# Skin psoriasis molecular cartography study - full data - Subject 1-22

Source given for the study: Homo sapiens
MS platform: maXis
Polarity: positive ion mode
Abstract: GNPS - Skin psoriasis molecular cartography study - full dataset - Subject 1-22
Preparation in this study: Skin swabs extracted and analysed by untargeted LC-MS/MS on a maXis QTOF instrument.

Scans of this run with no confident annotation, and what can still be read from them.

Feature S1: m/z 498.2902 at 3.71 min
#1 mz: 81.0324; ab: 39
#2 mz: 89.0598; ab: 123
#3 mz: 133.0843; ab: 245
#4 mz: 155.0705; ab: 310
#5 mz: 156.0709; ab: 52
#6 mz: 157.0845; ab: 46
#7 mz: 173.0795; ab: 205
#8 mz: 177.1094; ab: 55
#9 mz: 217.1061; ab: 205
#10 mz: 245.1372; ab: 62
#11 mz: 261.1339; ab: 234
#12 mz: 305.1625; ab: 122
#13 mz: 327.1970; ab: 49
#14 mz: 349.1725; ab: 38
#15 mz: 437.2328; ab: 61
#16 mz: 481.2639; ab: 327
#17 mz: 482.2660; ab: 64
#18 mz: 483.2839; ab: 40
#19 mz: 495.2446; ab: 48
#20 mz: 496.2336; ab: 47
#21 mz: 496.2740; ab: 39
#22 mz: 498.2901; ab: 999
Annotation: Ion formula C22H44NO11+; adduct and structure open. This scan alone may not settle the call.

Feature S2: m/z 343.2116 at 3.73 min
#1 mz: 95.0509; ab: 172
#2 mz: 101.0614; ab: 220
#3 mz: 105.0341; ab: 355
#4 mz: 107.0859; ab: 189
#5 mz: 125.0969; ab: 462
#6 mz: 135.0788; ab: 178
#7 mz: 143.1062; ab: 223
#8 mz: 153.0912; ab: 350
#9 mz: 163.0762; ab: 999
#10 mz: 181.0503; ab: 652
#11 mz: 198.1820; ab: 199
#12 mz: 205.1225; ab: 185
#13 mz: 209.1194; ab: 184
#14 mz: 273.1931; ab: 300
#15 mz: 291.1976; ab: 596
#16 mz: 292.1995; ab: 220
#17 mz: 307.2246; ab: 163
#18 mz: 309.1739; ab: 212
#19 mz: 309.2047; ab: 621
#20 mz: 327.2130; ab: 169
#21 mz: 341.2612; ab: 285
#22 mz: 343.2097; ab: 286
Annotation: Best ion formula, uncertain: C18H31O6+. This scan alone may not settle the call.

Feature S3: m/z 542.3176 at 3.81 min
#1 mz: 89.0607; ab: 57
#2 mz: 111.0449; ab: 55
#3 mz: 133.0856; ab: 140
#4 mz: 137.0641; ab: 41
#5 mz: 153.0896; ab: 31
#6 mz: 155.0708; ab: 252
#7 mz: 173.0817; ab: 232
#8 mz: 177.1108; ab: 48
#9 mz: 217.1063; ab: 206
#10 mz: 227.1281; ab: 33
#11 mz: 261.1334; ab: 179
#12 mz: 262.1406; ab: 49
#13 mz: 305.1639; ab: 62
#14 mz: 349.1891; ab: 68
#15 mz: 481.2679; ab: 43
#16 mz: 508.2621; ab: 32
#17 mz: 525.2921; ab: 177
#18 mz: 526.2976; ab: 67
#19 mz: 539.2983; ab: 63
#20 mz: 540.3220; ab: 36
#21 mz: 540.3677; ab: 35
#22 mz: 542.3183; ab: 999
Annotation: Ion C24H48NO12+, likely [M+NH4]+ of C24H44O12; structure open.
Peak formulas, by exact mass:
542.3183: C24H48NO12+ precursor
525.2921: C24H45O12+
261.1334: C12H21O6+
227.1281: C12H19O4+
173.0817: C8H13O4+
155.0708: C8H11O3+
133.0856: C6H13O3+
111.0449: C6H7O2+
89.0607: C4H9O2+

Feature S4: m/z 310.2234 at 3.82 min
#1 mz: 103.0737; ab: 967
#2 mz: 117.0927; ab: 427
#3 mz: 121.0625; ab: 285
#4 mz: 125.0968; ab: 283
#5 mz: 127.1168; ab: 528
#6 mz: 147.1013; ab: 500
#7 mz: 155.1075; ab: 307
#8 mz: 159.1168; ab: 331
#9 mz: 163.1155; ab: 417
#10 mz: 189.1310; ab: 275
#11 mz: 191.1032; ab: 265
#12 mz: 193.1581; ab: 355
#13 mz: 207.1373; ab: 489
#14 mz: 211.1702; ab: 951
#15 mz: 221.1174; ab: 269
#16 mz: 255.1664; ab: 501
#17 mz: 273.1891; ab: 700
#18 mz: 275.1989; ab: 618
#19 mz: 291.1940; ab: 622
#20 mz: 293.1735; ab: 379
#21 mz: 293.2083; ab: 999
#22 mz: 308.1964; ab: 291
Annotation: Low-mass fragments fit 159.1168 C12H15+.

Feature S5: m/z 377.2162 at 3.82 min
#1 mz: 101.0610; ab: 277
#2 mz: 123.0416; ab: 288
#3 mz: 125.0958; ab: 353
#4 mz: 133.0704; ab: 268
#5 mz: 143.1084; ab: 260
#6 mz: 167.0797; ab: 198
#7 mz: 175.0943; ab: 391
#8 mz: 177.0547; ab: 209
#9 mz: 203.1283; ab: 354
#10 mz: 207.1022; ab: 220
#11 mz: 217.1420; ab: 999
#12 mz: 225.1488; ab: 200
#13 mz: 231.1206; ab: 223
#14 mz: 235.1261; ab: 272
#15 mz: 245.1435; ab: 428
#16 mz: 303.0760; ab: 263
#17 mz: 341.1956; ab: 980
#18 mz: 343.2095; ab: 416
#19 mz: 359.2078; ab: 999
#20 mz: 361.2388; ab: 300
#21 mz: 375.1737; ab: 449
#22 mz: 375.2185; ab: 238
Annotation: Best ion formula, uncertain: C18H33O8+.

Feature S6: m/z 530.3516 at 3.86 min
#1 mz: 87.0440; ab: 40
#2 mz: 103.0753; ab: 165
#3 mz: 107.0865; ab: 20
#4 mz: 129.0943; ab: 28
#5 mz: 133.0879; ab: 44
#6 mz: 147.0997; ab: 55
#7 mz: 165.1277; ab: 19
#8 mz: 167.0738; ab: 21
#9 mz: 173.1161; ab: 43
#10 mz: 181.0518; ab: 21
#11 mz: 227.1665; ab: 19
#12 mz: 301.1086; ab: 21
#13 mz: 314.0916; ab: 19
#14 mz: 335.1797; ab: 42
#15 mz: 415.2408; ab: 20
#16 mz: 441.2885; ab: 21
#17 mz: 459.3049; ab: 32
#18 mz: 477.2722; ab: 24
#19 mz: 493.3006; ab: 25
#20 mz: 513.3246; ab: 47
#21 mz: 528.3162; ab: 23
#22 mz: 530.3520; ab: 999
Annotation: Low-mass fragments fit 165.1277 C11H17O+, 103.0753 C5H11O2+, 87.0440 C4H7O2+.

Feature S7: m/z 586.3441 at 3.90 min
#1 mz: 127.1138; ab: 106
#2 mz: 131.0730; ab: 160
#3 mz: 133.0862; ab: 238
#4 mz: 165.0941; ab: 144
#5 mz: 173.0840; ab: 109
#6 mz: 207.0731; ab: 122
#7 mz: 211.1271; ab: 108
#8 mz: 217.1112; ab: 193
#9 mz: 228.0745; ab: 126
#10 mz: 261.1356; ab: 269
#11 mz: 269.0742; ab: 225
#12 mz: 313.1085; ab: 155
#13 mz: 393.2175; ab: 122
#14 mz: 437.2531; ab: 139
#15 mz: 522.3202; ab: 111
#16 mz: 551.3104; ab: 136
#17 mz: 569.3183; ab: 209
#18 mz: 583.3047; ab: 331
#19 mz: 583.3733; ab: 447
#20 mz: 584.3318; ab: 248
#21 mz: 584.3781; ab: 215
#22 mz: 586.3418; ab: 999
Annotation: Best ion formula, uncertain: C26H52NO13+. This scan alone may not settle the call.

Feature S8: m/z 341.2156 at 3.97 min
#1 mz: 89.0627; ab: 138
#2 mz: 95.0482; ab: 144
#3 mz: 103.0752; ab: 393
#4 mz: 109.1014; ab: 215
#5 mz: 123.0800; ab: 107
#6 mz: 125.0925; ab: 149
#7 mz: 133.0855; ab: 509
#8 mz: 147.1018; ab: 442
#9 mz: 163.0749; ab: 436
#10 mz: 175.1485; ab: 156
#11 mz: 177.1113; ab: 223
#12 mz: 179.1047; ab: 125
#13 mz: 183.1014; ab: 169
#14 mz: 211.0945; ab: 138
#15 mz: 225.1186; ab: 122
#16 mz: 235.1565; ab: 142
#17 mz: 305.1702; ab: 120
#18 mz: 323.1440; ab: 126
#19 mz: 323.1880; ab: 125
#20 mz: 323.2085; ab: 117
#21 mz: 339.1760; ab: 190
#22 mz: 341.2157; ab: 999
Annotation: Best ion formula, uncertain: C15H33O8+. This scan alone may not settle the call.

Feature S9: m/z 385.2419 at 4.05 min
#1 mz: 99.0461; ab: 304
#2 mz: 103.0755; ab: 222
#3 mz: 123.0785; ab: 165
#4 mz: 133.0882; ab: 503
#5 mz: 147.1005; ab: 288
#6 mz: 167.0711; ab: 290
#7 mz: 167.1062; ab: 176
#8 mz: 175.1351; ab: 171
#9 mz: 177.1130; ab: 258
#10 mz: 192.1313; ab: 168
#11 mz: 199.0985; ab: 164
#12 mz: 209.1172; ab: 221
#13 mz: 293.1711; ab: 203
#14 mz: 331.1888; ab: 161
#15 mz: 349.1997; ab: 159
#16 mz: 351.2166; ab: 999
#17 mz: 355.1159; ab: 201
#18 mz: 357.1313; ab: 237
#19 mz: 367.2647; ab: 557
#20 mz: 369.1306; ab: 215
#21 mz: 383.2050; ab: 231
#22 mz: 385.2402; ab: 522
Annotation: Low-mass fragments fit 167.0711 C9H11O3+, 103.0755 C5H11O2+.

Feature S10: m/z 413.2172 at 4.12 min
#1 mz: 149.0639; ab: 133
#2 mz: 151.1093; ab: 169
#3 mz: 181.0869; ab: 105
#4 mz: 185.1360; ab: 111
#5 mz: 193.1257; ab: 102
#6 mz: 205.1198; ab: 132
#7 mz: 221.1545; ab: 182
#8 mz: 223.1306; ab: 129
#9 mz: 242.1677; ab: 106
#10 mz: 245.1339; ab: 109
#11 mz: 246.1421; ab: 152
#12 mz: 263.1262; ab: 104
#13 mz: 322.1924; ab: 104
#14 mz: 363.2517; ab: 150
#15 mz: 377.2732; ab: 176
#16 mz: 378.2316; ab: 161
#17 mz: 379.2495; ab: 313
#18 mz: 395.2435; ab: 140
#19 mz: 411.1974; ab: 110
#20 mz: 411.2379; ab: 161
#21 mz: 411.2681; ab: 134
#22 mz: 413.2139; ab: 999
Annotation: No confident match or formula.

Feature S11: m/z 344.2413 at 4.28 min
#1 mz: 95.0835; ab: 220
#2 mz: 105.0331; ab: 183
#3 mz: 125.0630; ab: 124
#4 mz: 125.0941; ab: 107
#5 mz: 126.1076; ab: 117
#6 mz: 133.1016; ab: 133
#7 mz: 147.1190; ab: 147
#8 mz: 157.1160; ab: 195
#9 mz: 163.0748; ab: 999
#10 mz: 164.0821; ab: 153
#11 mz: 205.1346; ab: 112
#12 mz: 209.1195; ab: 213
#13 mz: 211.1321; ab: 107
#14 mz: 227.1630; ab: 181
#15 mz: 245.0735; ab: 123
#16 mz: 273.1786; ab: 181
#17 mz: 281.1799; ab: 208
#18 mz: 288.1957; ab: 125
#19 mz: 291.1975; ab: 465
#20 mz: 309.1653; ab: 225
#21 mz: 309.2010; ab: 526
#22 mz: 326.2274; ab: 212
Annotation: Best ion formula, uncertain: C18H34NO5+. This scan alone may not settle the call.

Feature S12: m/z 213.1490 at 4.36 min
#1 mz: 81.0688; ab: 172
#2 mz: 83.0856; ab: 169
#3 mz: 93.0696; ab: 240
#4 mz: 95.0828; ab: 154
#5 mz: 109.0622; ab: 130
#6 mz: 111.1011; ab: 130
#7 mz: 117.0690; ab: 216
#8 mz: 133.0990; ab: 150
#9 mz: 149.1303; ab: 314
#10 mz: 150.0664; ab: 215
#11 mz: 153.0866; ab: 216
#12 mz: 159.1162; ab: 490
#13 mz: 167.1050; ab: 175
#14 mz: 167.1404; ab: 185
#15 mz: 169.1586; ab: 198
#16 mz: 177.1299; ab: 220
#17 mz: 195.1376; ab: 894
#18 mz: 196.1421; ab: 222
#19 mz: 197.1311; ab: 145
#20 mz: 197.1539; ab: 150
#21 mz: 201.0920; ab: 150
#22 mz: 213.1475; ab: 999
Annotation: Best ion formula, uncertain: C12H21O3+.

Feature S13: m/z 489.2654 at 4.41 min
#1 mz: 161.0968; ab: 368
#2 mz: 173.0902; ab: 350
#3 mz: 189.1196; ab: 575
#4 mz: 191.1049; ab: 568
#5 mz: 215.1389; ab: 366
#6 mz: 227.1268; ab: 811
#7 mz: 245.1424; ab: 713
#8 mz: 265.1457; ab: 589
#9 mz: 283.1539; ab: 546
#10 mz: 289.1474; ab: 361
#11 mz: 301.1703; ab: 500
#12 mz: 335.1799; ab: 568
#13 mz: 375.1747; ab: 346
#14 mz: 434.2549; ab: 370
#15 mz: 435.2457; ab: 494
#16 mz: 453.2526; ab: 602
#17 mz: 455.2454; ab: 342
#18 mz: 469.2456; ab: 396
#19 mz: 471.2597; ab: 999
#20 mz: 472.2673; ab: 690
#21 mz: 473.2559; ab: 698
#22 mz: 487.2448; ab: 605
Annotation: Best ion formula, uncertain: C22H42NaO10+. Another ion of the same compound would help confirm this.

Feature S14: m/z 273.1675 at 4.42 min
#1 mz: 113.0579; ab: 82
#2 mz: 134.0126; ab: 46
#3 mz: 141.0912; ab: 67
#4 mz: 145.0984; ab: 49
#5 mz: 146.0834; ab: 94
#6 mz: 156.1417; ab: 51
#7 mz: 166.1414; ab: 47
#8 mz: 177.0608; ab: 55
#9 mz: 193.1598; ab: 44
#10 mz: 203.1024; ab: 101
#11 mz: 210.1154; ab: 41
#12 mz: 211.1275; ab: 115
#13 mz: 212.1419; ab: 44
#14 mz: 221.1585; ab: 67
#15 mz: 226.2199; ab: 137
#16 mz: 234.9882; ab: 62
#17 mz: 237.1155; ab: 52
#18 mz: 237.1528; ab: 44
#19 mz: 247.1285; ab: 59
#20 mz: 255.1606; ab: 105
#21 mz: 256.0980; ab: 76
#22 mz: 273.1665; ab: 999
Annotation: Not annotated.

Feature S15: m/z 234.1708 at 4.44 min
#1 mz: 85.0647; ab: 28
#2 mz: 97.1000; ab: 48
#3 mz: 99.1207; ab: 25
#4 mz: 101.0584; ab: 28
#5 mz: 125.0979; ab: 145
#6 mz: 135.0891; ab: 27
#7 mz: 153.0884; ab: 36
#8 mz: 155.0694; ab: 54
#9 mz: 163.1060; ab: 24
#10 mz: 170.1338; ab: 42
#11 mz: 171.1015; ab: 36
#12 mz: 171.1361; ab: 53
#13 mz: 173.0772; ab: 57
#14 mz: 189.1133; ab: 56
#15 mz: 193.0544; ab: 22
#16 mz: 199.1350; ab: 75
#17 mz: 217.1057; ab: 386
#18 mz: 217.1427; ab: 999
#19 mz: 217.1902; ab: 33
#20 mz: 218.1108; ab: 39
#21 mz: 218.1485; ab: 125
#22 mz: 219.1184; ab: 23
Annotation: Ion formula C11H24NO4+; adduct and structure open. This scan alone may not settle the call.

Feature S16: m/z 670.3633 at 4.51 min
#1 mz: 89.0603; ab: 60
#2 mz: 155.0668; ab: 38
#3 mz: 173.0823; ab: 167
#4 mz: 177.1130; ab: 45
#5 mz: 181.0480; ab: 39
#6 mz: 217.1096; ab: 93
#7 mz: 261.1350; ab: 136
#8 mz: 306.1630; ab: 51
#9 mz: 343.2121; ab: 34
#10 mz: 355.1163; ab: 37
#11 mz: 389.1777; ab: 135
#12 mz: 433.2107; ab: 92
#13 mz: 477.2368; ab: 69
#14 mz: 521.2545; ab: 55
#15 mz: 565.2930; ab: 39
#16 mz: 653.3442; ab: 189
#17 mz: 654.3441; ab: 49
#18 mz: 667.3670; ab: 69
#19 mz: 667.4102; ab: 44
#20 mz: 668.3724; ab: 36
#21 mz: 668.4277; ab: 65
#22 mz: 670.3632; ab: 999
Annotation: Low-mass fragments fit 173.0823 C9H9N4+, 89.0603 C4H9O2+. Possible markers: 89.0603 (polyethylene glycol unit).

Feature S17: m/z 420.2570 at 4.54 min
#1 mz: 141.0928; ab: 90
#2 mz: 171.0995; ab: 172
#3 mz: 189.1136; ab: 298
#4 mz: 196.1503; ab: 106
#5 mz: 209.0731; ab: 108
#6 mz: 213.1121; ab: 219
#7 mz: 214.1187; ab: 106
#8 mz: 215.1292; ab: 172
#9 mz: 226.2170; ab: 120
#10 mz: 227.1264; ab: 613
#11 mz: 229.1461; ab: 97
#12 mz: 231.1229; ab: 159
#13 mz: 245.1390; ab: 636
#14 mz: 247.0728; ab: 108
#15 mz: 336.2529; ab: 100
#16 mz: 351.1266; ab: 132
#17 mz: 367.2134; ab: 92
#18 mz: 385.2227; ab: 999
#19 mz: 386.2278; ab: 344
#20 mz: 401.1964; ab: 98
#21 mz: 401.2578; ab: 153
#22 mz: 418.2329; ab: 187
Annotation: No confident match or formula.

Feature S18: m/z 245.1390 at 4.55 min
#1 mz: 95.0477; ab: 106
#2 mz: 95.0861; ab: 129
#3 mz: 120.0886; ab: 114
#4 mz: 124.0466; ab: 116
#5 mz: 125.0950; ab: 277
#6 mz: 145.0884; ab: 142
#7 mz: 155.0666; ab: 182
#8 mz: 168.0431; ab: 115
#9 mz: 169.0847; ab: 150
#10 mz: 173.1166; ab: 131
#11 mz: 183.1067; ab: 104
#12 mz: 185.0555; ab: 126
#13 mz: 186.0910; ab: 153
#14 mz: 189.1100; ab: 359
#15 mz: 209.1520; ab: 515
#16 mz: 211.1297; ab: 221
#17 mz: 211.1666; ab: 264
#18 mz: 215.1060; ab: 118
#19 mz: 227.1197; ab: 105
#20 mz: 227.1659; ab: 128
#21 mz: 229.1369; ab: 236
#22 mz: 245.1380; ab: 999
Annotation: Best ion formula, uncertain: C12H21O5+. This scan alone may not settle the call. Much of the strong signal is not assigned to this ion.

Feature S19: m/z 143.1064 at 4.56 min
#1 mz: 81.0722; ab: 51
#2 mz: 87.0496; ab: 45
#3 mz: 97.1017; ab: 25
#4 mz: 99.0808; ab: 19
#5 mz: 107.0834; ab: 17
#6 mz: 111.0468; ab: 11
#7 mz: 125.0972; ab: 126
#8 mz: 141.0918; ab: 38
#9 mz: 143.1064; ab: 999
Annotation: Ion C8H15O2+, likely [M+H]+ of C8H14O2; structure open. This scan alone may not settle the call.
Candidates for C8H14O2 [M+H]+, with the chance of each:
CCCC1CCCC(=O)O1, p=0.34
Cyclohexylacetic acid, O=C(O)CC1CCCCC1, p=0.16
gamma-Octanolactone, CCCCC1CCC(=O)O1, p=0.09
not listed, p=0.41
Peak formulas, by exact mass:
143.1064: C8H15O2+ precursor
125.0972: C8H13O+
99.0808: C6H11O+
97.1017: C7H13+

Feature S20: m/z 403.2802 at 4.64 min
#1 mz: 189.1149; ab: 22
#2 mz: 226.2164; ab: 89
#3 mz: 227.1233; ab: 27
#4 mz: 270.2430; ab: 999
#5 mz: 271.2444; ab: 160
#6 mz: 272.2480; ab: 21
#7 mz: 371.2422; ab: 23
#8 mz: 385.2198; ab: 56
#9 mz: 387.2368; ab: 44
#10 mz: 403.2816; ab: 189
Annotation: Best ion formula, uncertain: C20H39N2O6+.
Candidates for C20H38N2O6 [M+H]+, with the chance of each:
CCCCCCCCCCCC(=O)N(CCO)CCN(CC(=O)O)CC(=O)O, p=0.43
not listed, p=0.57
Peak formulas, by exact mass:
403.2816: C20H39N2O6+ precursor
270.2430: C16H32NO2+
226.2164: C14H28NO+

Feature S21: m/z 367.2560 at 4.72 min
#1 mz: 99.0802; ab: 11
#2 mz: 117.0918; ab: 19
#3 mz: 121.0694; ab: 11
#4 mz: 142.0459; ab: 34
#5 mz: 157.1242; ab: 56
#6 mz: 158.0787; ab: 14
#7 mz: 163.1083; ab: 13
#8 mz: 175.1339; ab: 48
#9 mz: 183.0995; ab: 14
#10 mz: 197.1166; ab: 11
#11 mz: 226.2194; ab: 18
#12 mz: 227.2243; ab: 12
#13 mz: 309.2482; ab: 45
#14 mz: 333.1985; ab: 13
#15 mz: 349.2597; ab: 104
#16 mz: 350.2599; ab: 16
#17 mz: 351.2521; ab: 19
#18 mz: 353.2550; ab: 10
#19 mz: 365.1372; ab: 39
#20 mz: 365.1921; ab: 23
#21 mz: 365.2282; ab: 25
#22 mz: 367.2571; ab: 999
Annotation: Best ion formula, uncertain: C18H36N2NaO4+. Another ion of the same compound would help confirm this.

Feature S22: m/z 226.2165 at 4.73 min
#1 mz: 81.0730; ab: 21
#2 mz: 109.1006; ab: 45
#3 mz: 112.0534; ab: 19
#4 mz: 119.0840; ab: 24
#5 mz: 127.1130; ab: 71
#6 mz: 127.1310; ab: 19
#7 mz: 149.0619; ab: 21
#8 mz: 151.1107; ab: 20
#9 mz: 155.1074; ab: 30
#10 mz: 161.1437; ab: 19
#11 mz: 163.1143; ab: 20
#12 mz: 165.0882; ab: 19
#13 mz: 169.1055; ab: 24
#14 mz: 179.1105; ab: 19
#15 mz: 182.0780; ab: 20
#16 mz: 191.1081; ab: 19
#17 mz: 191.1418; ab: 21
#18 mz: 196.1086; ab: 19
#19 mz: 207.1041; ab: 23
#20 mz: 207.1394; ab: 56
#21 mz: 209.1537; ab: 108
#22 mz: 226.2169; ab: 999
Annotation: Low-mass fragments fit 109.1006 C8H13+.
